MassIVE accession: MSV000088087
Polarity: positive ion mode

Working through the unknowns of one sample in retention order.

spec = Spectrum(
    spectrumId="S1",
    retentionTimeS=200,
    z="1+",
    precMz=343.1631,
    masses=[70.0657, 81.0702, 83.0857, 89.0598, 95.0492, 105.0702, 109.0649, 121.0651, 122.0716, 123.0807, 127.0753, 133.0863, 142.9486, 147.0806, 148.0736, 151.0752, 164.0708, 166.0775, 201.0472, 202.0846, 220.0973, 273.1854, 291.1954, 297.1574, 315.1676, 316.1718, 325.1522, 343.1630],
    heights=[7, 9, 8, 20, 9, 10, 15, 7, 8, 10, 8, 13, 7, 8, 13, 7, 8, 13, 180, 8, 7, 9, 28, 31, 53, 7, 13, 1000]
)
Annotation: Ion formula probably C17H24N2NaO4+.

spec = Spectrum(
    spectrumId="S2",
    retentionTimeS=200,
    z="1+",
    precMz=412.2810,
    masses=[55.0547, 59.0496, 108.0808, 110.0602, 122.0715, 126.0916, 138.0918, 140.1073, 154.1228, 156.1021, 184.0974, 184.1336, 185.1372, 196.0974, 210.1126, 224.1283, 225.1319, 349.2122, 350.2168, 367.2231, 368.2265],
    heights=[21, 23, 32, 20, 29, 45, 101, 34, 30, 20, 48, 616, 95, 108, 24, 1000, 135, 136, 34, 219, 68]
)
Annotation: C21H38N3O5+; most likely C21H34N2O5 as [M+NH4]+. No structure assigned.
Peak assignments: 367.2231 = C19H31N2O5+ (loss of C2H7N) | 349.2122 = C19H29N2O4+ (loss of C2H9NO) | 224.1283 = C12H18NO3+ | 196.0974 = C10H14NO3+ | 184.1336 = C10H18NO2+ | 184.0974 = C9H14NO3+ | 138.0918 = C8H12NO+ | 126.0916 = C7H12NO+

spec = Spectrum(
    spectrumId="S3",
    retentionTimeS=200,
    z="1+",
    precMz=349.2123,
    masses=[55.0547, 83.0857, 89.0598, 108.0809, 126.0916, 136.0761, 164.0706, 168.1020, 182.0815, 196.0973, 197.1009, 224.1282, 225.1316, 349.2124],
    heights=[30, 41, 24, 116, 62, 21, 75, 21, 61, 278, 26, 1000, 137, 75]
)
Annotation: Candidate ion formulas, none certain: C19H29N2O4+ 0.89. Top candidate: [M+H]+ of C19H28N2O4. If C19H29N2O4+: main product ions: 224.1282 C12H18NO3+, 196.0973 C10H14NO3+, 182.0815 C9H12NO3+, 164.0706 C9H10NO2+, 126.0916 C7H12NO+, 108.0809 C7H10N+, 83.0857 C6H11+.

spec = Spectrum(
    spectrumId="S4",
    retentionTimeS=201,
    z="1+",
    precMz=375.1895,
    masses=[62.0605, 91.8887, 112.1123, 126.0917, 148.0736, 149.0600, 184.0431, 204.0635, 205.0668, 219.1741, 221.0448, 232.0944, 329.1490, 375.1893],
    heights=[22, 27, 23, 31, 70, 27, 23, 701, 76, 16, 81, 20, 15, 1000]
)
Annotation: Ion formula probably C18H28N2NaO5+.
Peak assignments: 375.1893 = C18H28N2NaO5+ (precursor) | 221.0448 = C11H9O5+ | 204.0635 = C9H11NNaO3+ | 148.0736 = C7H11NNaO+ | 126.0917 = C7H12NO+

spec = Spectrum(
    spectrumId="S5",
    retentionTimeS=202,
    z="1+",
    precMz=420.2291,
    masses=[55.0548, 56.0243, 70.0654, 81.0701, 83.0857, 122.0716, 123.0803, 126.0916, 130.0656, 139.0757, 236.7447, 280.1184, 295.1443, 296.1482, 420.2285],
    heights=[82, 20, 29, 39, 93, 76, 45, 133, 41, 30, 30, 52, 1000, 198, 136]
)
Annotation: Ion formula probably C25H30N3O3+.
Peak assignments: 420.2285 = C25H30N3O3+ (precursor) | 295.1443 = C18H19N2O2+ | 130.0656 = C9H8N+ | 126.0916 = C7H12NO+ | 123.0803 = C8H11O+ | 122.0716 = C6H8N3+ | 83.0857 = C6H11+ | 55.0548 = C4H7+

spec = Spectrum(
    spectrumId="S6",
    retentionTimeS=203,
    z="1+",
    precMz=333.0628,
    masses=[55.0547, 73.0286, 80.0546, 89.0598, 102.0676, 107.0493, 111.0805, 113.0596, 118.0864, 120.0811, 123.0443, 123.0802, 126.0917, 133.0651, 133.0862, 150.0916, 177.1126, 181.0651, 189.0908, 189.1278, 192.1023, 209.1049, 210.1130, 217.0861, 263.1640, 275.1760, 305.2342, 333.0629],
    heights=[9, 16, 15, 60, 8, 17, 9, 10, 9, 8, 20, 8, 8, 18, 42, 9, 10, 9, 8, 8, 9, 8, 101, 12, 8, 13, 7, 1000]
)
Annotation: Ion formula probably C12H14N4NaO4S+. A better scan would help confirm this.

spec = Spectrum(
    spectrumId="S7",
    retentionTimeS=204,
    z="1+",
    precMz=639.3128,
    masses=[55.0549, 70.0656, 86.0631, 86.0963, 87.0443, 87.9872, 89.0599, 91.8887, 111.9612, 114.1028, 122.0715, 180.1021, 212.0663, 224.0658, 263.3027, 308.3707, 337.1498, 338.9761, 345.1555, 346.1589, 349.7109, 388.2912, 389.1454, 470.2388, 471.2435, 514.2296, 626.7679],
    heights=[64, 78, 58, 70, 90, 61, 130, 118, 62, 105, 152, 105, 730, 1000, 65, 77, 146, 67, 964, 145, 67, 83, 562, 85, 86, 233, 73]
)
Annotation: Fragments with one fitting formula: 122.0715 C6H8N3+, 114.1028 C5H12N3+, 89.0599 C4H9O2+, 87.0443 C4H7O2+, 86.0963 C5H12N+, 70.0656 C4H8N+.

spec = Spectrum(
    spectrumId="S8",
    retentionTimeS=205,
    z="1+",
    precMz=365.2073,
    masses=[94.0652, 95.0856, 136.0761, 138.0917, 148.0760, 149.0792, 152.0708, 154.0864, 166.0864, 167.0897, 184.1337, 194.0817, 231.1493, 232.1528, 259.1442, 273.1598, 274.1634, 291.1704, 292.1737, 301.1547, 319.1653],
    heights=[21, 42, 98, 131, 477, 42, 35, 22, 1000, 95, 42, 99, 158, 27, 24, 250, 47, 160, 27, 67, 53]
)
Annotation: Ion formula probably C19H29N2O5+.
Peak assignments: 319.1653 = C17H23N2O4+ (loss of C2H6O) | 301.1547 = C17H21N2O3+ (loss of C2H8O2) | 291.1704 = C16H23N2O3+ (loss of C3H6O2) | 273.1598 = C16H21N2O2+ (loss of C3H8O3) | 231.1493 = C14H19N2O+ | 194.0817 = C10H12NO3+ | 184.1337 = C10H18NO2+ | 166.0864 = C9H12NO2+ | 148.0760 = C9H10NO+ | 138.0917 = C8H12NO+ | 136.0761 = C8H10NO+ | 95.0856 = C7H11+

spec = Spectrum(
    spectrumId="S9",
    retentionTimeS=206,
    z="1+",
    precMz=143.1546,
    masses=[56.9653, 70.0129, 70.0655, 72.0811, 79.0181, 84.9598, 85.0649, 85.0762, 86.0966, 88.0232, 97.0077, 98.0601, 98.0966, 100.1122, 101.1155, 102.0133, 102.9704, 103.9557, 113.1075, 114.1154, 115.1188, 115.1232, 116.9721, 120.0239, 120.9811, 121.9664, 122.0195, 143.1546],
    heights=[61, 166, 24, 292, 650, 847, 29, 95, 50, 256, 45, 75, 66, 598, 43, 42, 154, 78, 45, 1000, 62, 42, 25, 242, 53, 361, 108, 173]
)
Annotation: C8H19N2+; most likely C8H18N2 as [M+H]+. No structure assigned. Some main peaks are unassigned, so the spectrum may be mixed.

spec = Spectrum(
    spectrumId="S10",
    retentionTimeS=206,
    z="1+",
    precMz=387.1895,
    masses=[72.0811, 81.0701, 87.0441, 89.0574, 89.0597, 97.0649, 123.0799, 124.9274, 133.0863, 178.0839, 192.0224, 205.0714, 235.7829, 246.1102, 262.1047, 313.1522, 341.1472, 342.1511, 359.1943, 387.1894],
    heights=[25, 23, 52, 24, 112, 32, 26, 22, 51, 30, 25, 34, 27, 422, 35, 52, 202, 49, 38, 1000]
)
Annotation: Ion formula probably C19H28N2NaO5+.
Peak assignments: 387.1894 = C19H28N2NaO5+ (precursor) | 359.1943 = C18H28N2NaO4+ (loss of CO) | 341.1472 = C17H22N2NaO4+ (loss of C2H6O) | 313.1522 = C16H22N2NaO3+ (loss of C3H6O2) | 262.1047 = C12H17NNaO4+ | 246.1102 = C12H17NNaO3+ | 178.0839 = C8H13NNaO2+ | 123.0799 = C8H11O+ | 97.0649 = C6H9O+ | 87.0441 = C4H7O2+ | 81.0701 = C6H9+ | 72.0811 = C4H10N+

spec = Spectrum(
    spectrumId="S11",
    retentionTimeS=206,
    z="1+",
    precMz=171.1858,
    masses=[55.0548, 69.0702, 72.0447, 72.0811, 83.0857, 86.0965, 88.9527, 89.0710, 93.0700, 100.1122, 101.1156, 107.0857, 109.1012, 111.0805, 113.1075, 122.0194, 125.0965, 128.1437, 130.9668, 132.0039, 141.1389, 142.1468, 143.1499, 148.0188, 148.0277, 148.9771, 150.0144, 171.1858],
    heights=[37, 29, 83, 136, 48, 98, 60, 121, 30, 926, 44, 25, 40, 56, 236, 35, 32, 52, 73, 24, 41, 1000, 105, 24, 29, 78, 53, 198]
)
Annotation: C10H23N2+; most likely C10H22N2 as [M+H]+. No structure assigned.
Peak assignments: 171.1858 = C10H23N2+ (precursor) | 141.1389 = C8H17N2+ (loss of C2H6) | 128.1437 = C8H18N+ (loss of C2H5N) | 113.1075 = C6H13N2+ (loss of C4H10) | 100.1122 = C6H14N+ (loss of C4H9N) | 86.0965 = C5H12N+ (loss of C5H11N) | 83.0857 = C6H11+ (loss of C4H12N2) | 72.0811 = C4H10N+ (loss of C6H13N)
Possible structures for C10H22N2 [M+H]+ (probability): N,N,N',N'-tetraethylethene-1,2-diamine, CCN(C=CN(CC)CC)CC (15%) | other (85%)

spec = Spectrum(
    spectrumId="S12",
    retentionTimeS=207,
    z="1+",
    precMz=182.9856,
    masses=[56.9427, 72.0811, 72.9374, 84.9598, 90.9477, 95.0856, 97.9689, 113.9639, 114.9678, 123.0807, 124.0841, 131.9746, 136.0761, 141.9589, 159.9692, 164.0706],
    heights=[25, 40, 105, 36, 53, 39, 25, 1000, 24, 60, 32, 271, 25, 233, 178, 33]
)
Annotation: Reads as inorganic or metal-containing ion.

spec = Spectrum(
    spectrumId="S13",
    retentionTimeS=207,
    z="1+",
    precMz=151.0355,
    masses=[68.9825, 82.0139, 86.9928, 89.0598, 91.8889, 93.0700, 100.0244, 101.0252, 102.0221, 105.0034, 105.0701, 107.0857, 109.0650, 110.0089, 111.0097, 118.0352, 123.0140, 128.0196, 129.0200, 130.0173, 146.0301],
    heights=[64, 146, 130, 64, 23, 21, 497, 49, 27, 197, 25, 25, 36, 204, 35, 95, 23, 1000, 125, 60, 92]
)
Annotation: Likely magnesium adduct ion: MgC5H7N2O2+.

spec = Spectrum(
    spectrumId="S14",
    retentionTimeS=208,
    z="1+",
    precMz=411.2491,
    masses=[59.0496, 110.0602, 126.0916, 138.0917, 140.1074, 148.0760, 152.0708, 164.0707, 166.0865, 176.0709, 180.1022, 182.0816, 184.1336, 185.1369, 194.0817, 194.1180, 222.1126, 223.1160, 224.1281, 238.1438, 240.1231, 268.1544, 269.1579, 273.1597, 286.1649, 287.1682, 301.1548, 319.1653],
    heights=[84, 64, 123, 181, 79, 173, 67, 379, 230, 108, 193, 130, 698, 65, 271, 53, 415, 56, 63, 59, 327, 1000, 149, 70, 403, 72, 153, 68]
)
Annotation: Ion formula probably C21H35N2O6+.
Peak assignments: 286.1649 = C14H24NO5+ | 268.1544 = C14H22NO4+ | 240.1231 = C12H18NO4+ | 238.1438 = C13H20NO3+ | 224.1281 = C12H18NO3+ | 222.1126 = C12H16NO3+ | 194.1180 = C11H16NO2+ | 194.0817 = C10H12NO3+ | 184.1336 = C10H18NO2+ | 182.0816 = C9H12NO3+ | 180.1022 = C10H14NO2+ | 176.0709 = C10H10NO2+ | 166.0865 = C9H12NO2+ | 164.0707 = C9H10NO2+ | 152.0708 = C8H10NO2+ | 148.0760 = C9H10NO+ | 140.1074 = C8H14NO+ | 138.0917 = C8H12NO+ | 126.0916 = C7H12NO+ | 110.0602 = C6H8NO+ | 59.0496 = C3H7O+

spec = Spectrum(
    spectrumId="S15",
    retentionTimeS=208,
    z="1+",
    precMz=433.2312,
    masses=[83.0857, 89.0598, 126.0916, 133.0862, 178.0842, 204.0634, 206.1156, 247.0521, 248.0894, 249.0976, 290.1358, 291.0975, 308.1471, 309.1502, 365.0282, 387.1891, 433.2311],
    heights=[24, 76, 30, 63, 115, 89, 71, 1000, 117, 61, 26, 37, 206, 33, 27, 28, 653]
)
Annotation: Ion formula probably C21H34N2NaO6+. A better scan would help confirm this.
